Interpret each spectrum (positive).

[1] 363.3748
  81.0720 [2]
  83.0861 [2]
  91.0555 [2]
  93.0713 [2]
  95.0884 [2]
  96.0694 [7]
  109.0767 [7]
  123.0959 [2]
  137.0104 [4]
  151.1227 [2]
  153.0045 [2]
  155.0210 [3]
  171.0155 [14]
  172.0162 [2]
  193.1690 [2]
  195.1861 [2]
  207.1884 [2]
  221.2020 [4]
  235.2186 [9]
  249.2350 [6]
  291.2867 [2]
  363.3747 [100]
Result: By mass alone: 109.0767 C6H9N2+, 93.0713 C7H9+, 83.0861 C6H11+. Formula: undetermined. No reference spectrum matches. It comes off at 3.9 min.

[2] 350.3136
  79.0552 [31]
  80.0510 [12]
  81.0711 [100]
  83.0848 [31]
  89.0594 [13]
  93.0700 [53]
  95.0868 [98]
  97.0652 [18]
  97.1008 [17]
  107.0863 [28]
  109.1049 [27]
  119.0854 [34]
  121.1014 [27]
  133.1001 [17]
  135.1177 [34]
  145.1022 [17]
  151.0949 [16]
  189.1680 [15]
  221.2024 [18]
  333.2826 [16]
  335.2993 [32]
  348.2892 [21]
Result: By mass alone: 145.1022 C11H13+, 135.1177 C10H15+, 121.1014 C9H13+, 107.0863 C8H11+, 95.0868 C7H11+, 83.0848 C6H11+, 81.0711 C6H9+, 79.0552 C6H7+. Formula: undetermined. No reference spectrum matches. It comes off at 4.0 min.

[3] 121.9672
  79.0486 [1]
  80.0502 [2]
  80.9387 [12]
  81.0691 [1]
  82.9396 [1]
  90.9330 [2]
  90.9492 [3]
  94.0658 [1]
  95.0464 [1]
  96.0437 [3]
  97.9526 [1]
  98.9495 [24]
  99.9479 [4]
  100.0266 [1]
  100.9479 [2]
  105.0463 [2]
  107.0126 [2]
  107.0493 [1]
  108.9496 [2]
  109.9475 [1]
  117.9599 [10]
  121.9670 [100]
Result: Likely inorganic or metal-containing ion. (p = 0.80). It comes off at 4.0 min.

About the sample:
Acquired on: maXis
Run type: blank
Project: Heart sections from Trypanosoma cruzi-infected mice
